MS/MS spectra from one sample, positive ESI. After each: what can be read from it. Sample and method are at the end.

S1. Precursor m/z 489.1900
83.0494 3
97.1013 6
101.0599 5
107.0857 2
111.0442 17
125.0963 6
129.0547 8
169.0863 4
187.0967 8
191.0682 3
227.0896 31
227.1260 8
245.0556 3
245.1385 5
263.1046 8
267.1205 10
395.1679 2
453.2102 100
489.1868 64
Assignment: Low-mass fragments fit 129.0547 C6H9O3+, 125.0963 C8H13O+, 111.0442 C6H7O2+, 97.1013 C7H13+. No confident formula. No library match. Retention time: 572 s.

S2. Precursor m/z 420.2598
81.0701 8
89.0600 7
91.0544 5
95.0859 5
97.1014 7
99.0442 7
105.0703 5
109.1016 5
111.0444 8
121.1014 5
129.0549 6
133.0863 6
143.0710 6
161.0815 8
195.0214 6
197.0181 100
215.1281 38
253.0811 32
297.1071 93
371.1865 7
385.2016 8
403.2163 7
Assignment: Composition C20H38NO8+; not identified further. This scan alone may not settle the call. Retention time: 573 s.

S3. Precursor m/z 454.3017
81.0704 6 C6H9+
83.0858 13 C6H11+
89.0599 100 C4H9O2+
95.0857 6 C7H11+
97.1014 17 C7H13+
99.0442 10 C5H7O2+
111.1170 13 C8H15+
117.0549 22 C5H9O3+
121.1014 6 C9H13+
133.0862 82 C6H13O3+
139.1121 6 C9H15O+
149.1326 6 C11H17+
151.0969 6 C6H15O4+
167.1438 5 C11H19O+
171.1381 6 C10H19O2+
177.1126 15 C8H17O4+
183.1384 19 C11H19O2+
195.1232 7 C8H19O5+
211.1696 12 C13H23O2+
239.1493 83 C10H23O6+
419.3372 16
447.3454 5
Assignment: Ion C21H44NO9+, likely [M+NH4]+ of C21H40O9; structure open. Retention time: 576 s.

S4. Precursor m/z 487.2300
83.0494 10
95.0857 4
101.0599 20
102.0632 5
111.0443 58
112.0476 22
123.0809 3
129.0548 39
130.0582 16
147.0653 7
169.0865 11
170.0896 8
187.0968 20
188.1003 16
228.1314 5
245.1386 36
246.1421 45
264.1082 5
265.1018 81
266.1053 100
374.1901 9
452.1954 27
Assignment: Low-mass fragments fit 169.0865 C9H13O3+, 147.0653 C6H11O4+, 129.0548 C6H9O3+, 111.0443 C6H7O2+, 101.0599 C5H9O2+, 83.0494 C5H7O+. No confident formula. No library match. Retention time: 571 s.

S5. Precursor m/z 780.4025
83.0494 8 C5H7O+
95.0855 5 C7H11+
101.0601 9 C5H9O2+
109.1015 3
111.0443 31 C6H7O2+
129.0549 18 C6H9O3+
135.0801 3
169.0863 19 C9H13O3+
187.0968 100 C9H15O4+
227.1284 11 C12H19O4+
245.1387 29 C12H21O5+
264.2716 3
280.2638 6 C18H34NO+
362.3289 2
373.1861 38 C18H29O8+
431.2281 8 C21H35O9+
559.2771 11 C27H43O12+
617.3179 3
745.3633 8 C36H57O16+ (H2O + NH3 lost)
Assignment: Ion C36H62NO17+, likely [M+NH4]+ of C36H58O17; structure open. Retention time: 579 s.

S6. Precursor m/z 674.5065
81.0701 3
83.0858 4 C6H11+
87.0444 5 C4H7O2+
89.0599 36 C4H9O2+
95.0856 3
97.0649 3
97.1013 6 C7H13+
99.0807 5 C6H11O+
101.0961 5 C6H13O+
109.1014 3
111.1170 4 C8H15+
115.0756 14 C6H11O2+
117.0912 100 C6H13O2+
133.0862 26 C6H13O3+
175.1333 39 C9H19O3+
177.1128 8 C8H17O4+
233.1752 13 C12H25O4+
291.2175 3
447.3472 7
448.3504 2
459.2813 3
639.4689 3
Assignment: Tentatively PPG (11), CC(O)COC(C)COC(C)COC(C)COC(C)COC(C)COC(C)COC(C)COC(C)COC(C)COC(C)CO (C33H68O12, [M+NH4]+). Likely class: Organooxygen compounds. Retention time: 573 s.
Structure candidates for C33H68O12 [M+NH4]+, most likely first: PPG (11), CC(O)COC(C)COC(C)COC(C)COC(C)COC(C)COC(C)COC(C)COC(C)COC(C)COC(C)CO: 68%; none of these: 32%

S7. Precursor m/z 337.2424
81.0701 1
83.0857 2
97.1012 1
121.1016 2
127.0367 2
131.0639 4 C5H11N2S+
139.1121 2
149.0239 2
173.0858 37 C6H13N4S+ (C12H20 lost)
255.1641 62 C12H23N4S+ (C6H10 lost)
337.2406 100 C18H33N4S+ precursor
Assignment: Best ion formula, uncertain: C18H33N4S+. Retention time: 576 s.

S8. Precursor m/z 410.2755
81.0701 7 C6H9+
83.0857 2
87.0442 5 C4H7O2+
89.0599 14 C4H9O2+
93.0700 4 C7H9+
95.0857 4
97.0650 3
97.1013 9 C7H13+
99.0442 25 C5H7O2+
111.1170 5 C8H15+
117.0548 88 C5H9O3+
121.1013 10 C9H13+
133.0861 8 C6H13O3+
139.1119 29 C9H15O+
161.0812 6 C7H13O4+
163.0967 2
171.1382 19 C10H19O2+
177.1123 2
183.1383 100 C11H19O2+
195.1230 15 C8H19O5+
223.1180 15 C9H19O6+ (C10H21NO2 lost)
375.3110 4
Assignment: Ion C19H40NO8+, likely [M+NH4]+ of C19H36O8; structure open. Retention time: 576 s.

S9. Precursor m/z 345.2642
79.0545 16 C6H7+
81.0702 32 C6H9+
85.1014 56 C6H13+
93.0700 30 C7H9+
95.0857 42 C7H11+
97.1014 18 C7H13+
107.0857 30 C8H11+
109.1014 20 C8H13+
113.0963 76 C7H13O+
119.0857 19 C9H11+
121.1014 46 C9H13+
125.0963 21 C8H13O+
131.0857 18 C10H11+
139.1119 37 C9H15O+
147.1171 21 C11H15+ (C8H22O5 lost)
149.0964 29 C10H13O+ (C9H24O4 lost)
165.1277 22 C11H17O+ (C8H20O4 lost)
183.1383 17 C11H19O2+ (C8H18O3 lost)
185.1176 23 C10H17O3+ (C9H20O2 lost)
277.2163 100 C18H29O2+ (CH8O3 lost)
295.2268 46 C18H31O3+ (CH6O2 lost)
309.2424 42 C19H33O3+ (2 H2O lost)
Assignment: A weak lead: FA 18:1;O3 methyl ester, C19H36O5, [M+H]+. Retention time: 578 s.

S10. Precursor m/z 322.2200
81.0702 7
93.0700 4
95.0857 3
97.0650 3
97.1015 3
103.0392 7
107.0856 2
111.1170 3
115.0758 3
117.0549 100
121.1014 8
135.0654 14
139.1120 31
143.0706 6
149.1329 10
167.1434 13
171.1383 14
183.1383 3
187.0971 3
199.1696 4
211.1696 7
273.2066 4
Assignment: Low-mass fragments fit 167.1434 C11H19O+, 149.1329 C11H17+, 139.1120 C9H15O+, 121.1014 C9H13+, 117.0549 C5H9O3+, 103.0392 C4H7O3+, 81.0702 C6H9+. No confident formula. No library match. Retention time: 581 s.

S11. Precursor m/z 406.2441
81.0700 7 C6H9+
85.0288 29 C4H5O2+
93.0699 7 C7H9+
95.0857 7 C7H11+
99.0442 6 C5H7O2+
105.0701 7 C8H9+
107.0857 6 C8H11+
111.0443 12 C6H7O2+
119.0857 7 C9H11+
121.1015 6 C9H13+
123.0810 5 C8H11O+
129.0548 5 C6H9O3+
137.0964 5 C9H13O+
143.0704 7 C7H11O3+
145.1015 6 C11H13+
147.1170 5 C11H15+
215.1282 100 C11H19O4+ (C8H17NO4 lost)
311.1637 5
329.1755 5
371.1852 7
389.1947 8
406.2500 17
Assignment: Best ion formula, uncertain: C19H36NO8+. Retention time: 574 s.

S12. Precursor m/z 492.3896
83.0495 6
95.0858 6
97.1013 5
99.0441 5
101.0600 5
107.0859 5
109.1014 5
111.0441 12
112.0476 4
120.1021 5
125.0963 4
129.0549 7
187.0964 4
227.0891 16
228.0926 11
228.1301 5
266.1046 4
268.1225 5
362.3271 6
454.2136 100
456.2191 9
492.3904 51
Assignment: Composition C26H54NO7+; not identified further. This scan alone may not settle the call. Retention time: 569 s.

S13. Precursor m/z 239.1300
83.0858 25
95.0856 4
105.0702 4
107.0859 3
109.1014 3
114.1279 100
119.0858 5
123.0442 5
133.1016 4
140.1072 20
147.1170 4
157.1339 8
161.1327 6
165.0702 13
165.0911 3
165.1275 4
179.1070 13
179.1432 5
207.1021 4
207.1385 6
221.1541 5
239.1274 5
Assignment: Low-mass fragments fit 161.1327 C12H17+, 83.0858 C6H11+. No confident formula. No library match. Retention time: 569 s.

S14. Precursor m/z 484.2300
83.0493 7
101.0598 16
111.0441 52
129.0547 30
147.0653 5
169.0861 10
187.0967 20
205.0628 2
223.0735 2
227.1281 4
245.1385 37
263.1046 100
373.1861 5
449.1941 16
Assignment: Mass differences fit H2O + NH3 to 449.1941. Low-mass fragments fit 129.0547 C6H9O3+, 111.0441 C6H7O2+, 101.0598 C5H9O2+, 83.0493 C5H7O+. No confident formula. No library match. Retention time: 572 s.

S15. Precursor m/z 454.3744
81.0702 16 C6H9+
83.0858 22 C6H11+
89.0599 100 C4H9O2+
93.0700 15 C7H9+
95.0857 14 C7H11+
97.1014 12 C7H13+
99.0442 36 C5H7O2+
107.0857 15 C8H11+
117.0548 21 C5H9O3+
121.1013 15 C9H13+
133.0861 71 C6H13O3+
149.1328 68 C11H17+
151.0969 12 C6H15O4+
167.1434 84 C11H19O+
177.1126 11 C8H17O4+
183.1383 16 C11H19O2+
199.1695 14 C12H23O2+
211.1696 77 C13H23O2+
229.1800 11 C13H25O3+
239.1492 49 C10H23O6+
405.2852 47
419.3373 14 C23H47O6+ (H2O + NH3 lost)
Assignment: Tentatively CCCCCCCCCCCOCCOCCOCCOCCOCCOCCO or a related isomer (C23H48O7, [M+NH4]+). Retention time: 569 s.

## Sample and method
Source given for the study: environmental samples
Instrument: Q Exactive
Preparation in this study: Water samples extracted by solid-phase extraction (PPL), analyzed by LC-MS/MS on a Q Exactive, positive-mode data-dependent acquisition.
Extract: solid-phase extraction (PPL)
Material: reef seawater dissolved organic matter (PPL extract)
Setting: coral reef, Moorea
Dataset: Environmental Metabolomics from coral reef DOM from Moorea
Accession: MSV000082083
